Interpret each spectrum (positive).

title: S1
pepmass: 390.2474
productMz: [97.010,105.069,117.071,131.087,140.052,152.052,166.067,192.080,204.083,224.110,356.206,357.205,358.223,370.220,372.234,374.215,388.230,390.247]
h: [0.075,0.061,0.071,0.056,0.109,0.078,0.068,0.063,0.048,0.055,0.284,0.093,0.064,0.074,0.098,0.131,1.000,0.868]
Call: Tentative composition C23H36NO2S+. tR 3.0 min.

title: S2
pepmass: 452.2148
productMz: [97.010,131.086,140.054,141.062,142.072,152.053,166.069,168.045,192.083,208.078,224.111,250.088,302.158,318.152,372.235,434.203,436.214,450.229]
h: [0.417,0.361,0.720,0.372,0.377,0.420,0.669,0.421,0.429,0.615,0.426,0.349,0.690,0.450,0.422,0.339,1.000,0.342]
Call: Losses from the precursor: H2O to 434.203. Low-mass fragments fit 131.086 C10H11+. Formula: undetermined. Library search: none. tR 2.9 min.

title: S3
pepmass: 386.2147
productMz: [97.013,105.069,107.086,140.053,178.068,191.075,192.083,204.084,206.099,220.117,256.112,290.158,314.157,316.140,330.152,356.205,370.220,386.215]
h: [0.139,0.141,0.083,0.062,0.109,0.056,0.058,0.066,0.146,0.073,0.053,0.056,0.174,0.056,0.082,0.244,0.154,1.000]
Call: Losses from the precursor: CH2O to 356.205, C4H8 to 330.152. Low-mass fragments fit 107.086 C8H11+, 105.069 C8H9+. Formula: undetermined. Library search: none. tR 3.1 min.

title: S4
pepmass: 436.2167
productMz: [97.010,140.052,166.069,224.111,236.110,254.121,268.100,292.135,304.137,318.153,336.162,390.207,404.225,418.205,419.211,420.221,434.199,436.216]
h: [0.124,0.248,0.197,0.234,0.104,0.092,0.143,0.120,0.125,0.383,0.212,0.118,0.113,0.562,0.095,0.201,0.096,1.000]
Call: Losses from the precursor: H2O to 418.205. Formula candidates: C23H34NO5S+ (score 0.70, explains 96%). Top candidate: [M+H]+ of C23H33NO5S. Under C23H34NO5S+: peaks explained: 418.205 C23H32NO4S+, 390.207 C22H32NO3S+, 336.162 C18H26NO3S+, 318.153 C18H24NO2S+, 304.137 C17H22NO2S+, 292.135 C16H22NO2S+, 268.100 C13H18NO3S+, 254.121 C13H20NO2S+, 236.110 C13H18NOS+, 224.111 C12H18NOS+, 97.010 C5H5S+. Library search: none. tR 2.9 min.

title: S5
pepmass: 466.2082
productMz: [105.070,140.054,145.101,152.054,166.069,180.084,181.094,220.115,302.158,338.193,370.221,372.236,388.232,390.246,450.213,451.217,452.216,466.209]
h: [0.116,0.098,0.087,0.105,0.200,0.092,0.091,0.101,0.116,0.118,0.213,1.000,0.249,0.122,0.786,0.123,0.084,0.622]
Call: Low-mass fragments fit 145.101 C11H13+, 105.070 C8H9+. Formula: undetermined. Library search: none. tR 3.0 min.

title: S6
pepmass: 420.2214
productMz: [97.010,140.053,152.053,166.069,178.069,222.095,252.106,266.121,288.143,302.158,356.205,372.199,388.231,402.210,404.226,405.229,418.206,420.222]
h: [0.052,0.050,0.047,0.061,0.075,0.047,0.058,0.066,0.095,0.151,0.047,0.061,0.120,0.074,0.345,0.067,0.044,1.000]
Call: Losses from the precursor: H2O to 402.210, CH2O2 + H2O to 356.205. Formula candidates: C23H34NO4S+ (score 0.73, explains 91%). Top candidate: [M+H]+ of C23H33NO4S. Under C23H34NO4S+: fragment formulas: 402.210 C23H32NO3S+, 372.199 C22H30NO2S+, 356.205 C22H30NOS+, 302.158 C18H24NOS+, 288.143 C17H22NOS+, 266.121 C14H20NO2S+, 252.106 C13H18NO2S+, 222.095 C12H16NOS+, 97.010 C5H5S+. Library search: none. tR 3.0 min.

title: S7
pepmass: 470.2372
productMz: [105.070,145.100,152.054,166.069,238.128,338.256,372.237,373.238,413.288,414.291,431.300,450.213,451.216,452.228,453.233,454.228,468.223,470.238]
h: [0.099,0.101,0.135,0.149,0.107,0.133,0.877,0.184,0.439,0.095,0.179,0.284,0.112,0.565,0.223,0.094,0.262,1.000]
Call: Losses from the precursor: H2O to 452.228. Low-mass fragments fit 105.070 C8H9+. Formula: undetermined. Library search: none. tR 3.0 min.

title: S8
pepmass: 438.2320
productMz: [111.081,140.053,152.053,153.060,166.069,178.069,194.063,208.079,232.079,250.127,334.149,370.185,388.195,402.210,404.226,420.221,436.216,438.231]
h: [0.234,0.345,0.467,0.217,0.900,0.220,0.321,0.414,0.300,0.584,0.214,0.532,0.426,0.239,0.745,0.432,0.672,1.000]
assignment: ["C7H11O+",null,null,null,null,null,"C10H12NOS+","C11H14NOS+","C13H14NOS+","C14H20NOS+","C18H24NO3S+","C22H28NO2S+ (CH8O3 lost)","C22H30NO3S+ (CH6O2 lost)","C23H32NO3S+ (2 H2O lost)",null,"C23H34NO4S+ (H2O lost)",null,"C23H36NO5S+ precursor"]
Call: Tentative composition C23H36NO5S+. tR 3.1 min.

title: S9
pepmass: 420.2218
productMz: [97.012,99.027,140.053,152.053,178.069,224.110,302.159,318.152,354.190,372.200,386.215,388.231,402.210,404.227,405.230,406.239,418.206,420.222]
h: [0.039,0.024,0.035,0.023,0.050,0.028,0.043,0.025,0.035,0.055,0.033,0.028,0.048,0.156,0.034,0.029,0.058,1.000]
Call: Losses from the precursor: H2O to 402.210. Formula candidates: C23H34NO4S+ (score 0.42, explains 91%). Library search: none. tR 3.0 min.

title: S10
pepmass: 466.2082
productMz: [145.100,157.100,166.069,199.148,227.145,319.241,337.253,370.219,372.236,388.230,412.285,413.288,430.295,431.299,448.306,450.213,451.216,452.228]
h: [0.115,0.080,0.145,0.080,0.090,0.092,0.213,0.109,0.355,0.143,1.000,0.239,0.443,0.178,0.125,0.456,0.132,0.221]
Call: Formula: undetermined. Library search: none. tR 3.0 min.

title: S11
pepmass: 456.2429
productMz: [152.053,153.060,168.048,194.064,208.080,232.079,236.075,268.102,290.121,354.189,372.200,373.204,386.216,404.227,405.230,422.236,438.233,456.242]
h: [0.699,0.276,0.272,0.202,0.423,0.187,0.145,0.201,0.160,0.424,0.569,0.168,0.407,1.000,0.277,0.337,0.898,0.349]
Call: Losses from the precursor: H2O to 438.233. Formula candidates: C23H38NO6S+ (score 0.59, explains 92%). Under C23H38NO6S+: fragment formulas: 438.233 C23H36NO5S+, 372.200 C22H30NO2S+, 236.075 C12H14NO2S+, 232.079 C13H14NOS+, 208.080 C11H14NOS+, 194.064 C10H12NOS+. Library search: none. tR 3.1 min.

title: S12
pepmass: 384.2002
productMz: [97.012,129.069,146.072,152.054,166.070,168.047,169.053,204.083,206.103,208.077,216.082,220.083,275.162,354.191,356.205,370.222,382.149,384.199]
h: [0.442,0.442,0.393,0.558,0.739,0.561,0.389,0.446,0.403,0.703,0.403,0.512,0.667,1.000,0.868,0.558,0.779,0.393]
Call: Losses from the precursor: CO to 356.205, CH2O to 354.191. Low-mass fragments fit 129.069 C10H9+. Formula: undetermined. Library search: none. tR 3.0 min.

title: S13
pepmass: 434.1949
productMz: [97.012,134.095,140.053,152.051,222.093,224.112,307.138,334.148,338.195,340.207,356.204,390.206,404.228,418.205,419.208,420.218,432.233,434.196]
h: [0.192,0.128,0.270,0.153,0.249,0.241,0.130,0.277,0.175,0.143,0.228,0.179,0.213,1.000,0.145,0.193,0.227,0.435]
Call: Losses from the precursor: CO2 to 390.206. Formula: undetermined. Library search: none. tR 3.0 min.

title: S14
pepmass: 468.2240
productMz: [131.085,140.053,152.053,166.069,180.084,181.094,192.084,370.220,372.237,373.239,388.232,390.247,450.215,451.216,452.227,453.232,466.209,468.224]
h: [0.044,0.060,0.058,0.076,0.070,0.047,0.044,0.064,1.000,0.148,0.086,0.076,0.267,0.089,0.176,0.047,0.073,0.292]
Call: Losses from the precursor: H2O to 450.215. Formula candidates: C24H38NO4S2+ (score 0.53, explains 85%). Under C24H38NO4S2+: peaks explained: 450.215 C24H36NO3S2+, 390.247 C23H36NO2S+, 370.220 C23H32NOS+, 192.084 C11H14NS+, 180.084 C10H14NS+, 131.085 C10H11+. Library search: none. tR 3.0 min.

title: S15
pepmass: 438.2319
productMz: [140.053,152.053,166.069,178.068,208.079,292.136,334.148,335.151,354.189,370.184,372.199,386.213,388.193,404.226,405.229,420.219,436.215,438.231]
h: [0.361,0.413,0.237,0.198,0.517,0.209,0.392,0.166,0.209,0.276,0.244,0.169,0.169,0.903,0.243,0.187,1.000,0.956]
assignment: [null,null,null,null,"C11H14NOS+","C16H22NO2S+","C18H24NO3S+",null,"C22H28NOS+ (CH8O4 lost)","C22H28NO2S+ (CH8O3 lost)","C22H30NO2S+ (CH6O3 lost)",null,"C22H30NO3S+ (CH6O2 lost)",null,null,"C23H34NO4S+ (H2O lost)",null,"C23H36NO5S+ precursor"]
Call: Tentative composition C23H36NO5S+. tR 3.0 min.

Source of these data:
Source: Cyanobacteria
Mass spectrometer: maXis
Project: Cyanobacteria Plate 32 33 34
